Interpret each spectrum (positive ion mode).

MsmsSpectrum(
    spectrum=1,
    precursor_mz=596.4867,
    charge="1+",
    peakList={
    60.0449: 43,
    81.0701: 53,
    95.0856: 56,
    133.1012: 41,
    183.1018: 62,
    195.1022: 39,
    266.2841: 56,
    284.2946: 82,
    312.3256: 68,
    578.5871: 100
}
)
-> The ion is C35H66NO6+. This scan alone may not settle the call. (p = 0.94). Elutes at 5.9 min.

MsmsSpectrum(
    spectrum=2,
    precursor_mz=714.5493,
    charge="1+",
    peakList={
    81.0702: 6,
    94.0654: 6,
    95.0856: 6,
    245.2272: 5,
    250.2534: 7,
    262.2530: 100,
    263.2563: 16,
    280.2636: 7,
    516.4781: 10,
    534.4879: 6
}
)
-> A weak lead: HexCer 34:2;O3, C40H75NO9, [M+H]+. (p = 0.66). Elutes at 5.9 min.

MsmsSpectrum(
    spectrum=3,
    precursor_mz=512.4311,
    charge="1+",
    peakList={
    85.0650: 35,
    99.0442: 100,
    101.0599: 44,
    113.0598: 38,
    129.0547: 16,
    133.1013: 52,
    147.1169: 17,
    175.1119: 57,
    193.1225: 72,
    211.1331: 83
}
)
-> Ion C30H58NO5+, likely [M+NH4]+ of C30H54O5; structure open. (p = 0.78). Elutes at 5.9 min.

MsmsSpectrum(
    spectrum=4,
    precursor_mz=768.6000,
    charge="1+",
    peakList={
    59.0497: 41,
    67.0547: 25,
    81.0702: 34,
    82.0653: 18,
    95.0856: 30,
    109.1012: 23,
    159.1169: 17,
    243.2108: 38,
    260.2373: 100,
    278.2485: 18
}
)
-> A weak lead: HexCer 38:3;O3, C44H81NO9, [M+H]+. (p = 0.86). Elutes at 5.9 min.

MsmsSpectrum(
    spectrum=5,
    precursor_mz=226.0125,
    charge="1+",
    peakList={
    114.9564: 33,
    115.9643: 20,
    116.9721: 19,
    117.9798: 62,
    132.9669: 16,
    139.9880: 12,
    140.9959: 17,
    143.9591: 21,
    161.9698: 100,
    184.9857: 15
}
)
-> Likely inorganic or metal-containing ion. (p = 0.80). Elutes at 5.9 min.

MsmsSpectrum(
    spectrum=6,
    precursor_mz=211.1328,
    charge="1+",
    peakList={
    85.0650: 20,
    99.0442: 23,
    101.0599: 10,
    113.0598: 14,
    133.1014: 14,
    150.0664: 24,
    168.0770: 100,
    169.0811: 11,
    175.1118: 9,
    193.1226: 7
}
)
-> Ion C12H19O3+, likely [M+H]+ of C12H18O3; structure open. Elutes at 5.9 min.

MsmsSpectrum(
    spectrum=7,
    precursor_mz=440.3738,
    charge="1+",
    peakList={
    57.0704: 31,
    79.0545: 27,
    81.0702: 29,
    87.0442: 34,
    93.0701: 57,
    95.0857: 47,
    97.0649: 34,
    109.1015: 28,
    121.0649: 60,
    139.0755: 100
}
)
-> Fragments with one fitting formula: 109.1015 C8H13+, 95.0857 C7H11+, 93.0701 C7H9+, 87.0442 C4H7O2+, 81.0702 C6H9+, 79.0545 C6H7+, 57.0704 C4H9+. Tentative formulas, best first: C26H50NO4+ (100% of fragment height). The first would be C26H49NO4 as [M+H]+. Elutes at 5.9 min.

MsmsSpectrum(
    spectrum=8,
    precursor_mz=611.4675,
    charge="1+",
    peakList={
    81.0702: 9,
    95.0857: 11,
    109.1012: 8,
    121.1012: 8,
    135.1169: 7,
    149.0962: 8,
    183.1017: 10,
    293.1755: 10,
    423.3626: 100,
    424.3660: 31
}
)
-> Best ion formula, uncertain: C39H63O5+. The call may need more than this one scan. (p = 0.52). Elutes at 5.9 min.

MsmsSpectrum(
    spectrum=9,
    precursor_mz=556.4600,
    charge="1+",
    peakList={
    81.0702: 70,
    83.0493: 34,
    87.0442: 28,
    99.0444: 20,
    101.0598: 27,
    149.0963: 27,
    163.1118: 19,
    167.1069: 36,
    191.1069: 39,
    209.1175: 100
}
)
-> Ion C32H62NO6+, likely [M+NH4]+ of C32H58O6; structure open. (p = 0.83). Elutes at 5.9 min.

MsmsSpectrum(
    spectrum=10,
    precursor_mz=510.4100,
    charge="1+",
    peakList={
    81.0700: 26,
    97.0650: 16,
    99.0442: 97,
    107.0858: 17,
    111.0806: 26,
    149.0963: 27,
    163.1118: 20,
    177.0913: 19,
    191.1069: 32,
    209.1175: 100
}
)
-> Fragments with one fitting formula: 107.0858 C8H11+, 81.0700 C6H9+. Elutes at 6.0 min.

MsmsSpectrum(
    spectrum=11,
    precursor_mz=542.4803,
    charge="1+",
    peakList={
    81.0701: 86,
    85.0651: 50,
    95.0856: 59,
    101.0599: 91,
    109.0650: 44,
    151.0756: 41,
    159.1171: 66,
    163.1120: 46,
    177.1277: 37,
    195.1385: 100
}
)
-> Fragments with one fitting formula: 159.1171 C12H15+, 95.0856 C7H11+, 81.0701 C6H9+. Tentative formulas, best first: C32H64NO5+ (97% of fragment height). Elutes at 6.0 min.

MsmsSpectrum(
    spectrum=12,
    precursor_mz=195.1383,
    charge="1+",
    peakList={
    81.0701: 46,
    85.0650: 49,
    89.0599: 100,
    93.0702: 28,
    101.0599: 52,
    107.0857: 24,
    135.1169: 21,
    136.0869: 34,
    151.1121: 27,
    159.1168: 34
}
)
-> Neutral losses: 2 H2O to 159.1168, C2H4O2 to 135.1169. Ion C12H19O2+, likely [M+H]+ of C12H18O2; structure open. (p = 0.75). Elutes at 6.0 min.

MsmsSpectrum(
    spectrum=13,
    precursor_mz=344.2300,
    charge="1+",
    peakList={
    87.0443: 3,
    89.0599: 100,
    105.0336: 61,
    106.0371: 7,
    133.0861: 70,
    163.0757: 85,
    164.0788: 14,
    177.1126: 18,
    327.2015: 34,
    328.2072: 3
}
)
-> Likely heptaethylene glycol, OCCOCCOCCOCCOCCOCCOCCO (C14H30O8, [M+NH4]+). (p = 0.89). Elutes at 6.0 min.
Structure candidates for C14H30O8 [M+NH4]+, most likely first: 89% heptaethylene glycol, OCCOCCOCCOCCOCCOCCOCCO | 11% something else

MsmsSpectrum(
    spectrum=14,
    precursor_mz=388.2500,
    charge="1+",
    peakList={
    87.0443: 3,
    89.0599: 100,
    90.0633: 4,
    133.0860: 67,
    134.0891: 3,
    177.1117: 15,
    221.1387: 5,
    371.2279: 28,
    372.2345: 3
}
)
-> Fragments with one fitting formula: 89.0599 C4H9O2+. Tentative formulas, best first: C20H38NO4S+ (81% of fragment height). Elutes at 6.0 min.

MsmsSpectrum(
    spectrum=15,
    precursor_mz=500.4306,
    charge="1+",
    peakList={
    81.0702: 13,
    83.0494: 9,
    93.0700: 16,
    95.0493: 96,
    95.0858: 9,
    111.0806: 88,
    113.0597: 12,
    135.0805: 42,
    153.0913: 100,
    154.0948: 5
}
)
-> Fragments with one fitting formula: 95.0858 C7H11+, 93.0700 C7H9+, 81.0702 C6H9+. Tentative formulas, best first: C29H58NO5+ (93% of fragment height). Elutes at 6.0 min.

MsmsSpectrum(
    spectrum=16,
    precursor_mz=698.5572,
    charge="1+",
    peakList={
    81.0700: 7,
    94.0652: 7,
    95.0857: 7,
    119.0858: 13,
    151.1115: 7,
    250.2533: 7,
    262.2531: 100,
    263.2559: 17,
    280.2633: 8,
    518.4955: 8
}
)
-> A weak lead: HexCer 34:2;O2, C40H75NO8, [M+H]+. (p = 0.66). Elutes at 6.0 min.

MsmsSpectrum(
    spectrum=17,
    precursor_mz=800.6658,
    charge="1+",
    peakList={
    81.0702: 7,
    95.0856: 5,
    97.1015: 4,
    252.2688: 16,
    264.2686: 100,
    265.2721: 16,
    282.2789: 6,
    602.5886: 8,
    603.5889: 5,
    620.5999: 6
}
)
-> Best ion formula, uncertain: C46H90NO9+. (p = 0.81). Elutes at 6.0 min.

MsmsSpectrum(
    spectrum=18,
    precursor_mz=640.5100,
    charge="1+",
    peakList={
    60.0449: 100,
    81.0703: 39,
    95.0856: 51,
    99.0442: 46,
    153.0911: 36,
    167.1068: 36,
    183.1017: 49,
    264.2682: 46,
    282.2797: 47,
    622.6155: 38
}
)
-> Best ion formula, uncertain: C37H70NO7+. This scan alone may not settle the call. (p = 0.56). Elutes at 6.0 min.

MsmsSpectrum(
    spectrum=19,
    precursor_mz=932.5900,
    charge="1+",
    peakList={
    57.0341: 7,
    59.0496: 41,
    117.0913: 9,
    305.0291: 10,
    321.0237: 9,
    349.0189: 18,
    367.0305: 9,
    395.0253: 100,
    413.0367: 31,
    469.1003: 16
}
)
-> Fragments with one fitting formula: 59.0496 C3H7O+, 57.0341 C3H5O+. Elutes at 6.0 min.

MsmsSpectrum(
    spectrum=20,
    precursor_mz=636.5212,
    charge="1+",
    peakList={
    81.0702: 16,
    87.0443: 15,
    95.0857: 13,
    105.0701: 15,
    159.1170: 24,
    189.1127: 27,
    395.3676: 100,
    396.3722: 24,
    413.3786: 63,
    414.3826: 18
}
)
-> Best ion formula, uncertain: C38H70NO6+. (p = 0.81). Elutes at 6.0 min.

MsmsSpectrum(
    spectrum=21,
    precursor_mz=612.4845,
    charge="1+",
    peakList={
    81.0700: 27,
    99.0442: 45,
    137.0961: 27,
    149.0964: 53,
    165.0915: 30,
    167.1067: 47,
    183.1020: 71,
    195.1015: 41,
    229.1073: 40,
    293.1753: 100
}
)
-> Best ion formula, uncertain: C35H66NO7+. (p = 0.58). Elutes at 6.0 min.

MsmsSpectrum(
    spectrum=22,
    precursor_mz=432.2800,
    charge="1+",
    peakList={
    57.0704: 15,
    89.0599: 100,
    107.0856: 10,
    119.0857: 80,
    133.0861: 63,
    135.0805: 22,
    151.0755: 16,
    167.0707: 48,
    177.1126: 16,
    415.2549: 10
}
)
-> Neutral losses: NH3 to 415.2549. Likely Nonaethylene glycol, OCCOCCOCCOCCOCCOCCOCCOCCOCCO (C18H38O10, [M+NH4]+). Likely class: Organooxygen compounds. (p = 0.87). Elutes at 6.0 min.
Structure candidates for C18H38O10 [M+NH4]+, most likely first: 87% Nonaethylene glycol, OCCOCCOCCOCCOCCOCCOCCOCCOCCO | 13% something else

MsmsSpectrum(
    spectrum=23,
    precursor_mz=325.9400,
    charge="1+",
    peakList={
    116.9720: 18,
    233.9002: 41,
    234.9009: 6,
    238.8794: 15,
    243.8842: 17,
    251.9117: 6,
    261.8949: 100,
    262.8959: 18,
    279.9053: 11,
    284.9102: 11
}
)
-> Likely inorganic or metal-containing ion. (p = 0.80). Elutes at 6.0 min.

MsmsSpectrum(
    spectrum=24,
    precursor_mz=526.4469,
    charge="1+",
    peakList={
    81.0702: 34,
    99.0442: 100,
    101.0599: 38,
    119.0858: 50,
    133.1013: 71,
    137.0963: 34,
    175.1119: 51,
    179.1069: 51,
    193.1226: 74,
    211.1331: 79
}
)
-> Fragments with one fitting formula: 133.1013 C10H13+, 119.0858 C9H11+, 81.0702 C6H9+. Tentative formulas, best first: C31H60NO5+ (100% of fragment height). Elutes at 6.1 min.

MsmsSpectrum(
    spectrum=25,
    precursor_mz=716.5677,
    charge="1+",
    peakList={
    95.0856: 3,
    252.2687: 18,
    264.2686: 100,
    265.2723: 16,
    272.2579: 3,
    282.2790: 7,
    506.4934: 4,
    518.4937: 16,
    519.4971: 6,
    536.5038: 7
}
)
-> Likely the lipid HexCer 34:1;O3 (C40H77NO9, [M+H]+). (p = 0.73). Elutes at 6.1 min.

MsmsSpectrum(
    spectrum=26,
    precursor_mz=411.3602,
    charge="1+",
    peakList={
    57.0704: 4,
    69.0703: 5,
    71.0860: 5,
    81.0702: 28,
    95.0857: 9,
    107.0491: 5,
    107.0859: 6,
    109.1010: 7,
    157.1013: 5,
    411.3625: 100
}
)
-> Ion C29H47O+, likely [M+H]+ of C29H46O; structure open. Likely class: Steroids and steroid derivatives. (p = 0.81). Elutes at 6.1 min.
Structure candidates, most likely first: 32% Stigmasta-3,5-dien-7-one, CCC(CCC(C)C1CCC2C3C(=O)C=C4C=CCCC4(C)C3CCC12C)C(C)C as [M+H]+ | 6% CCC(CCC(C)C1CCC2C3C(=O)C=C4CC(O)CCC4(C)C3CCC12C)C(C)C as [M+H-H2O]+ | 4% Stigmasta-4,6-dien-3-one, CCC(CCC(C)C1CCC2C3C=CC4=CC(=O)CCC4(C)C3CCC12C)C(C)C as [M+H]+ | 58% something else

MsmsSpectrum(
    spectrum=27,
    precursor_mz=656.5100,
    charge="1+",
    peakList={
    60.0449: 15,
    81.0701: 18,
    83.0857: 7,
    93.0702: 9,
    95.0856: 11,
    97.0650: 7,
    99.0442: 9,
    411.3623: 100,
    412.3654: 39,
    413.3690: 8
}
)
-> Best ion formula, uncertain: C37H70NO8+. This scan alone may not settle the call. Some main peaks are unassigned, so the spectrum may be mixed. Elutes at 6.1 min.

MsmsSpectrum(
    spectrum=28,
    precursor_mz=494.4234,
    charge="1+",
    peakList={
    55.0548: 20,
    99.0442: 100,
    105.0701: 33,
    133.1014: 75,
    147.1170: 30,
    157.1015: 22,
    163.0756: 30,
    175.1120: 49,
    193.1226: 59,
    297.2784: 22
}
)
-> Ion C30H56NO4+, likely [M+NH4]+ of C30H52O4; structure open. (p = 0.80). Elutes at 6.1 min.

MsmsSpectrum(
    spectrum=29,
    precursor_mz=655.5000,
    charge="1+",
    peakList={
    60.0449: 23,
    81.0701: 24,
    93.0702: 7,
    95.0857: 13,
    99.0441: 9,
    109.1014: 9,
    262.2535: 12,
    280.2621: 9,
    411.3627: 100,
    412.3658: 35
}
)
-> Fragments with one fitting formula: 109.1014 C8H13+, 95.0857 C7H11+, 93.0702 C7H9+, 81.0701 C6H9+, 60.0449 C2H6NO+. Elutes at 6.1 min.

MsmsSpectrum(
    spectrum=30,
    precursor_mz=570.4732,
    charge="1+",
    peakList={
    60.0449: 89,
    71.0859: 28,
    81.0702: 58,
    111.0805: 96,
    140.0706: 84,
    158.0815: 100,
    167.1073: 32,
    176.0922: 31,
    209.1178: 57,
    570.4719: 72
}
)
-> Fragments with one fitting formula: 81.0702 C6H9+, 71.0859 C5H11+, 60.0449 C2H6NO+. Tentative formulas, best first: C33H64NO6+ (96% of fragment height). Elutes at 6.1 min.

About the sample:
Sample origin: Homo sapiens
Acquired on: Q Exactive
Study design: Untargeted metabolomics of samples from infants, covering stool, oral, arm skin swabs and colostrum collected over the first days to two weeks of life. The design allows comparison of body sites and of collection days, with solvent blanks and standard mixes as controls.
Sample: material: feces; time: day 7; extract: ethanol-water (9:1); method: C18 reverse phase, positive ESI, Q Exactive
Tags: SEED, untargeted metabolomics, fecal
Accession: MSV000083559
